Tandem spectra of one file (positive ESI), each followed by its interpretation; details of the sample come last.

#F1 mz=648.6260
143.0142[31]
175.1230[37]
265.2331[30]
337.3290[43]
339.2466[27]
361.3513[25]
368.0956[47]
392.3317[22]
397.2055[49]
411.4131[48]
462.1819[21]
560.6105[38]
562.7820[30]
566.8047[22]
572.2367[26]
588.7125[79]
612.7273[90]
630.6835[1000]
The ion is C42H82NO3+. This scan alone may not settle the call. Retention time: 63.8 min.

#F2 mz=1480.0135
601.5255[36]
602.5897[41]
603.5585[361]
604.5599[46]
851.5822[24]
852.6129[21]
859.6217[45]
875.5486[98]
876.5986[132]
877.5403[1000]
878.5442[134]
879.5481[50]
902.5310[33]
Ion formula probably C81H150NaO17P2+. This scan alone may not settle the call. Much of the strong signal is not assigned to this ion. Retention time: 69.0 min.

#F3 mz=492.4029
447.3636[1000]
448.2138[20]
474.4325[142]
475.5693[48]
Ion formula probably C30H54NO4+. This scan alone may not settle the call. Much of the strong signal is not assigned to this ion. Retention time: 65.8 min.

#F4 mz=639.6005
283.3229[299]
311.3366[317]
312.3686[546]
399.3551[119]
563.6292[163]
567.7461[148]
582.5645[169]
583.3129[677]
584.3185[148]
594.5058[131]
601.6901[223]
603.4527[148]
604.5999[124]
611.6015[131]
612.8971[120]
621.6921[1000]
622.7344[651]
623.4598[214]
Ion formula probably C39H79N2O4+. This ion alone may not settle the call. Retention time: 68.0 min.

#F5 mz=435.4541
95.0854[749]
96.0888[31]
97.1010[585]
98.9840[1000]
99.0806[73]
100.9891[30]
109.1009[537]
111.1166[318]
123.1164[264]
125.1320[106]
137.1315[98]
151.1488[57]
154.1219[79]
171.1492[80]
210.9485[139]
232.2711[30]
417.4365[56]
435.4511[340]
Likely formula C30H58O ([M+H]+, ion C30H59O+). Confidence 0.85. Retention time: 66.1 min.
Possible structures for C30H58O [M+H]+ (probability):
CCCCCCCCCCCCCCCCCCCCCCCC=CCCCC(C)=O (in silico) 7%
cyclotriacontanone, O=C1CCCCCCCCCCCCCCCCCCCCCCCCCCCCC1 5%
triacont-7-en-11-one, CCCCCCC=CCCC(=O)CCCCCCCCCCCCCCCCCCC 4%
not listed 84%
Assigned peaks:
m/z 435.4511 C30H59O+ precursor
m/z 151.1488 C11H19+
m/z 137.1315 C10H17+
m/z 125.1320 C9H17+
m/z 123.1164 C9H15+
m/z 111.1166 C8H15+
m/z 109.1009 C8H13+
m/z 99.0806 C6H11O+
m/z 97.1010 C7H13+
m/z 95.0854 C7H11+

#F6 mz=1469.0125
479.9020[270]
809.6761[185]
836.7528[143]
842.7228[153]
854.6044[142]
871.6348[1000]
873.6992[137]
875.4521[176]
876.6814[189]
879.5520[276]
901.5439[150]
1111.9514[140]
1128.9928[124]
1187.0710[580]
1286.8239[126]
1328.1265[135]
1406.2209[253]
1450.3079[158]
Ion formula probably C81H148NO17P2+. Much of the strong signal is not assigned to this ion. Retention time: 66.2 min.

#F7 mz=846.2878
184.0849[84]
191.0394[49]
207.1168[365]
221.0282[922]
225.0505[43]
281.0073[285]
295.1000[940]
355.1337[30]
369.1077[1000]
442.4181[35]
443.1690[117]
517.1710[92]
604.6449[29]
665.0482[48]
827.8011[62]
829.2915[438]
Reads as siloxane background ion. This scan alone may not settle the call. Confidence 0.93. Retention time: 66.6 min.

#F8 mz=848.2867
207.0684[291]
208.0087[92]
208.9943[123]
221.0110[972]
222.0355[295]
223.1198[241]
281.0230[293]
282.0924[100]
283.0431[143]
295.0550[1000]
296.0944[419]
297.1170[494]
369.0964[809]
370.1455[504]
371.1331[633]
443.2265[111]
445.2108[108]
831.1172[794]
Reads as siloxane background ion. This scan alone may not settle the call. Confidence 0.93. Retention time: 66.6 min.

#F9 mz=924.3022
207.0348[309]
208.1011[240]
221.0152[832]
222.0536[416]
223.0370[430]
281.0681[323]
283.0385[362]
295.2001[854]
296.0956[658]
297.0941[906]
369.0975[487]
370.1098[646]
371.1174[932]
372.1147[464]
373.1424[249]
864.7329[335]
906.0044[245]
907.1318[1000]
Reads as siloxane background ion. This scan alone may not settle the call. Confidence 0.93. Retention time: 67.7 min.

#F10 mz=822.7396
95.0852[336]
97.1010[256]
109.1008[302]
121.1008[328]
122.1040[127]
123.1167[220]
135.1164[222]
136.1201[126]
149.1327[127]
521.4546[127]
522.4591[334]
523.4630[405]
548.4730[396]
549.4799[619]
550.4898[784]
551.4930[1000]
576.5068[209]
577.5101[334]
Low-mass fragments fit 149.1327 C11H17+, 135.1164 C10H15+, 123.1167 C9H15+, 121.1008 C9H13+, 109.1008 C8H13+, 97.1010 C7H13+, 95.0852 C7H11+. No formula scored well. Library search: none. Retention time: 69.9 min.

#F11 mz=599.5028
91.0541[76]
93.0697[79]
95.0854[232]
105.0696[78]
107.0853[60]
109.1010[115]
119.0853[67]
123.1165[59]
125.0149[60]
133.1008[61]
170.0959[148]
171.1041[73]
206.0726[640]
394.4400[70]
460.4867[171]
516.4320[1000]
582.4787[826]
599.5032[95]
Ion formula probably C39H68ClN2+. Confidence 0.84. Retention time: 66.5 min.
Assigned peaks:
m/z 599.5032 C39H68ClN2+ precursor
m/z 582.4787 C39H65ClN+ (NH3 lost)
m/z 516.4320 C34H59ClN+ (C5H9N lost)
m/z 460.4867 C32H62N+
m/z 394.4400 C27H56N+
m/z 206.0726 C12H13ClN+
m/z 170.0959 C12H12N+
m/z 133.1008 C10H13+
m/z 125.0149 C7H6Cl+
m/z 123.1165 C9H15+
m/z 119.0853 C9H11+
m/z 109.1010 C8H13+
m/z 107.0853 C8H11+
m/z 105.0696 C8H9+
m/z 95.0854 C7H11+
m/z 93.0697 C7H9+
m/z 91.0541 C7H7+

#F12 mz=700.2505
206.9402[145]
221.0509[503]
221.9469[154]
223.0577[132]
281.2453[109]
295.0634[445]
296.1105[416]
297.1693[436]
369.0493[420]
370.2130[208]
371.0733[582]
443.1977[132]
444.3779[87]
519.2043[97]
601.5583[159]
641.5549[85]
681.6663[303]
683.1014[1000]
Reads as siloxane background ion. This scan alone may not settle the call. Confidence 0.93. Retention time: 64.0 min.

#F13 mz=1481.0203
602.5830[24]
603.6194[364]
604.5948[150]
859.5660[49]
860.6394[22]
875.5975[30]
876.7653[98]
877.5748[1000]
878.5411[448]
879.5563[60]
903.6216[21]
Ion formula probably C81H150NaO17P2+. What was isolated is the M+1 isotope of that ion. Retention time: 68.3 min.

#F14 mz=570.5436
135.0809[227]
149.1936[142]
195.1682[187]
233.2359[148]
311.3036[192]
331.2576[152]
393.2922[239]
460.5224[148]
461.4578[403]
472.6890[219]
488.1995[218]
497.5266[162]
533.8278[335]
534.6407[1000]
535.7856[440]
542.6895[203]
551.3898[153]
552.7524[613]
Low-mass fragments fit 135.0809 C9H11O+. No formula scored well. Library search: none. Retention time: 65.8 min.

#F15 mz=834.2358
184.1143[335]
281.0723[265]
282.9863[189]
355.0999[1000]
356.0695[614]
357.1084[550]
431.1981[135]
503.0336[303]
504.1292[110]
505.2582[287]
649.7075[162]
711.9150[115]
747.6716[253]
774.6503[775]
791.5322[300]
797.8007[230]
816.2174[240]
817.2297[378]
Reads as siloxane background ion. This scan alone may not settle the call. Confidence 0.93. Retention time: 65.4 min.

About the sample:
Species: Mus musculus
Instrument: LTQ Orbitrap Velos
Preparation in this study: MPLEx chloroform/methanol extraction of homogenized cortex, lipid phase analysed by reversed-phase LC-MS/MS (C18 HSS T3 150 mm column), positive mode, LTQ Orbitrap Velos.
Extract: MPLEx chloroform/methanol, lipid phase
Treatment: West Nile virus E218A mutant
Material: brain cortex
Method: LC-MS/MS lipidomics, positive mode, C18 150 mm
Strain: C57BL/6J
Time: 4 days
Project: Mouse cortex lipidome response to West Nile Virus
